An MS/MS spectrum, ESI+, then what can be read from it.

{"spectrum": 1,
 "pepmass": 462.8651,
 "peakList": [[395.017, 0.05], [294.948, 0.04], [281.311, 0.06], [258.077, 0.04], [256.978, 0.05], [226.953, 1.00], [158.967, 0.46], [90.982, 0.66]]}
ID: Reads as inorganic or metal-containing ion. Elutes at 10.2 min.

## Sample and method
Organism: Homo sapiens
MS platform: impact
Study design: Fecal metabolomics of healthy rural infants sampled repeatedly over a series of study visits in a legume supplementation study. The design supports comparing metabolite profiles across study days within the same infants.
Clinical group: healthy
Extract: ethanol-water (9:1)
Material: feces
Time: day 0
Method: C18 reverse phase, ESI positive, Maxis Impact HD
Study: Malawi Legume Study
